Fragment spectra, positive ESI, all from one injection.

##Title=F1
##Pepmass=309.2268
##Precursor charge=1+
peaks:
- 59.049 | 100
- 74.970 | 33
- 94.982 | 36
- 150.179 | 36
Best ion formula, uncertain: C15H33O6+. Some main peaks are unassigned, so the spectrum may be mixed. It comes off at 277 s. Collision energy 50.

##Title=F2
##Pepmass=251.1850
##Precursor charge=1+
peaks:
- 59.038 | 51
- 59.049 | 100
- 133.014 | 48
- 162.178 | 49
Best ion formula, uncertain: C12H27O5+. A better scan would help confirm this. It comes off at 274 s. Collision energy 50.

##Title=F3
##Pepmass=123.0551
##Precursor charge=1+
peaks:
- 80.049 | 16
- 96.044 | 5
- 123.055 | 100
[M+H]+ of C6H6N2O; a weak lead is Nicotinamide, NC(=O)c1cccnc1 or something close to it. Likely class: Pyridines and derivatives. It comes off at 276 s. Collision energy 50.
Peak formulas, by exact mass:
123.055 = C6H7N2O+ (precursor)
96.044 = C5H6NO+ loss of HCN
80.049 = C5H6N+ loss of HNCO
Candidates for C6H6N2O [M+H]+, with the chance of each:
Nicotinamide, NC(=O)c1cccnc1: 0.47
Isonicotinamide, NC(=O)c1ccncc1: 0.08
other: 0.45

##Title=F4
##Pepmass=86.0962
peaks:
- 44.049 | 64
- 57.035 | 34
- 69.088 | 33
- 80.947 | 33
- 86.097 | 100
The ion is C5H12N+. May be an in-source fragment. It comes off at 275 s. Collision energy 50.

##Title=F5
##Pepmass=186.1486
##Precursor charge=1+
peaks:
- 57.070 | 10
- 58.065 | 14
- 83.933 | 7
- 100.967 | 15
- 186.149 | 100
Best ion formula, uncertain: C10H20NO2+. It comes off at 279 s. Collision energy 50.
Peak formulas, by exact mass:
186.149 = C10H20NO2+ (precursor)
58.065 = C3H8N+
57.070 = C4H9+

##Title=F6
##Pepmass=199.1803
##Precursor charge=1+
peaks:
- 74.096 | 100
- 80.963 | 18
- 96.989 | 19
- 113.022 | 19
Likely formula C11H22N2O ([M+H]+, ion C11H23N2O+). It comes off at 278 s. Collision energy 50.
Peak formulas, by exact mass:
74.096 = C4H12N+
Candidates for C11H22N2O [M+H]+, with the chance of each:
1-butyl-3-cyclohexylurea, CCCCNC(=O)NC1CCCCC1: 0.14
other: 0.86

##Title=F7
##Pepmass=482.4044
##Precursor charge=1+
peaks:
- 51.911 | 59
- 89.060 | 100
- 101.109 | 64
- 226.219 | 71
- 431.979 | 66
The ion is C25H56NO7+. A better scan would help confirm this. Some main peaks are unassigned, so the spectrum may be mixed. It comes off at 276 s. Collision energy 50.

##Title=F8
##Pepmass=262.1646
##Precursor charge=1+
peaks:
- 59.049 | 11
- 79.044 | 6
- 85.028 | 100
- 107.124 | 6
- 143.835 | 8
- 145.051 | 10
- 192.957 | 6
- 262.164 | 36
The ion is C12H24NO5+. Likely class: Fatty Acyls. A better scan would help confirm this. It comes off at 274 s. Collision energy 50.
Peak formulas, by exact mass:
262.164 = C12H24NO5+ (precursor)
85.028 = C4H5O2+
59.049 = C3H7O+

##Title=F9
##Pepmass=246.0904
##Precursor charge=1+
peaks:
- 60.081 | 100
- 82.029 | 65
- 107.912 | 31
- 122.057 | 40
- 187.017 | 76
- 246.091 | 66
The ion is C9H16N3O3S+. Likely class: Carboxylic acids and derivatives. A better scan would help confirm this. It comes off at 274 s. Collision energy 50.
Peak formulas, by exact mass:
246.091 = C9H16N3O3S+ (precursor)
187.017 = C6H7N2O3S+ loss of C3H9N
82.029 = C4H4NO+
60.081 = C3H10N+
Candidates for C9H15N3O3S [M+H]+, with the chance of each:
C[N+](C)(C)C(CC1NC(=S)NC1=O)C(=O)[O-] (in silico): 0.07
C[N+](C)(C)C(C(=O)[O-])C(O)c1c[nH]c(=S)[nH]1: 0.05
other: 0.88

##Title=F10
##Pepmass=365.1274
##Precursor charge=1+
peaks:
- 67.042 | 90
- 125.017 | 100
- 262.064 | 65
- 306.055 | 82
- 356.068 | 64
Likely formula C16H20N4O4S ([M+H]+, ion C16H21N4O4S+). It comes off at 276 s. Collision energy 50.
Peak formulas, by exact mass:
262.064 = C12H12N3O2S+
125.017 = C5H5N2S+
Candidates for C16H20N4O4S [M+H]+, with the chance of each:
Hydroxytorasemide, CC(C)NC(=O)NS(=O)(=O)c1cnccc1Nc1cccc(CO)c1: 0.27
4'-hydroxy torasemide, Cc1cc(Nc2ccncc2S(=O)(=O)NC(=O)NC(C)C)ccc1O: 0.18
other: 0.55

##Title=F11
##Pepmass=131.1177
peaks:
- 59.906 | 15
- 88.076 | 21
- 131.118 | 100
Likely formula C6H14N2O ([M+H]+, ion C6H15N2O+). A better scan would help confirm this. It comes off at 274 s. Collision energy 50.
Peak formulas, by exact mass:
131.118 = C6H15N2O+ (precursor)
88.076 = C4H10NO+ loss of C2H5N

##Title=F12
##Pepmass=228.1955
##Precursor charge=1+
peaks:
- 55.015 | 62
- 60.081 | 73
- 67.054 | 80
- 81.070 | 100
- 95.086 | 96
Likely formula C13H25NO2 ([M+H]+, ion C13H26NO2+). It comes off at 274 s. Collision energy 50.
Peak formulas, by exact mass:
95.086 = C7H11+
81.070 = C6H9+
67.054 = C5H7+
60.081 = C3H10N+

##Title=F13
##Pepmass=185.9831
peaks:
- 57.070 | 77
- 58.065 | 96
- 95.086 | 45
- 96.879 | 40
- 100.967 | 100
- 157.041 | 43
Likely inorganic or metal-containing ion. A better scan would help confirm this. The spectrum may be mixed. It comes off at 279 s. Collision energy 50.

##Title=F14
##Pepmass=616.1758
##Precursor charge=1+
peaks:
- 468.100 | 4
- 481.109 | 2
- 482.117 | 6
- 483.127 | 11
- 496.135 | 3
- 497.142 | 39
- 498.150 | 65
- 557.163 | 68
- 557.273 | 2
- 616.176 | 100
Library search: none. Tentative formulas, best first: C28H30N3O13+ (score 0.30, explains 89%). It comes off at 276 s. Collision energy 50.

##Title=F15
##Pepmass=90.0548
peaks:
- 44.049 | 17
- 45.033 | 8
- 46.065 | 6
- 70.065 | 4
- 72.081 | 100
Likely formula C3H7NO2 ([M+H]+, ion C3H8NO2+). The spectrum may be mixed. It comes off at 276 s. Collision energy 50.

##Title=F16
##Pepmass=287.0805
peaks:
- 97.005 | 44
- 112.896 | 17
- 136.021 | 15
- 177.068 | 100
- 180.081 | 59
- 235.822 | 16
[M+H]+ of C9H20O6P2; best candidate, uncertain: CCC1(COP(C)(=O)OC)COP(C)(=O)OC1. A better scan would help confirm this. It comes off at 276 s. Collision energy 50.
Peak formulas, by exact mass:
177.068 = C7H14O3P+
97.005 = CH6O3P+
Candidates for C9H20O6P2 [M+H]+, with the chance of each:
CCC1(COP(C)(=O)OC)COP(C)(=O)OC1: 0.56
other: 0.44

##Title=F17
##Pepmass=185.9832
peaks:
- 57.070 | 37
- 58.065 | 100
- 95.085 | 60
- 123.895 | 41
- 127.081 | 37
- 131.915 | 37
Likely inorganic or metal-containing ion. A better scan would help confirm this. The spectrum may be mixed. It comes off at 273 s. Collision energy 50.

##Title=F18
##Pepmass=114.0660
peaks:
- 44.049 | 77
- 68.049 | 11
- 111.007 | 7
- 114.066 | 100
Likely formula C4H7N3O ([M+H]+, ion C4H8N3O+). It comes off at 277 s. Collision energy 50.
Peak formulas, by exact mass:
114.066 = C4H8N3O+ (precursor)
44.049 = C2H6N+ loss of C2H2N2O
Candidates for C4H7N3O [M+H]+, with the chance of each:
Creatinine, CN1CC(=O)NC1=N: 0.37
other: 0.63

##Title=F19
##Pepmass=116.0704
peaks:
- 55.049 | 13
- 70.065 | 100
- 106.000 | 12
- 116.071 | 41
Likely formula C5H9NO2 ([M+H]+, ion C5H10NO2+). Likely class: Carboxylic acids and derivatives. It comes off at 277 s. Collision energy 50.
Peak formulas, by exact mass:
116.071 = C5H10NO2+ (precursor)
70.065 = C4H8N+ loss of CH2O2
Candidates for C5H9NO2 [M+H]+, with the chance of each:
Proline, O=C(O)C1CCCN1: 0.37
other: 0.63

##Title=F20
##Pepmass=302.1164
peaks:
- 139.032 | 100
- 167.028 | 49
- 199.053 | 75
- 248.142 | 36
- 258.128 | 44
Likely formula C12H19N3O4S ([M+H]+, ion C12H20N3O4S+). Likely class: Carboxylic acids and derivatives. It comes off at 279 s. Collision energy 50.
Peak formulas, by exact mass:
258.128 = C11H20N3O2S+ loss of CO2
199.053 = C8H11N2O2S+
139.032 = C6H7N2S+
Candidates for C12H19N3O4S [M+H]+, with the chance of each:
COC(=O)CSc1ncc(CC(C(=O)[O-])[N+](C)(C)C)[nH]1 (in silico): 0.20
other: 0.80

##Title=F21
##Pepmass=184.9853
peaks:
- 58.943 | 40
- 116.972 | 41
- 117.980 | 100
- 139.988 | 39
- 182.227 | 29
Likely inorganic or metal-containing ion. It comes off at 276 s. Collision energy 50.

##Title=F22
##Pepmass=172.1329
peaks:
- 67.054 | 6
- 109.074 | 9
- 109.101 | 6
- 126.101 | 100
The ion is C9H18NO2+. A better scan would help confirm this. Some main peaks are unassigned, so the spectrum may be mixed. The spectrum may be mixed. It comes off at 275 s. Collision energy 50.

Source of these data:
Organism: Homo sapiens (uninfected)
Acquired on: Thermo Orbitrap Exploris 240
Treatment: vehicle (DMSO)
Health: uninfected
Material: red blood cells
Time: 12 h
Sample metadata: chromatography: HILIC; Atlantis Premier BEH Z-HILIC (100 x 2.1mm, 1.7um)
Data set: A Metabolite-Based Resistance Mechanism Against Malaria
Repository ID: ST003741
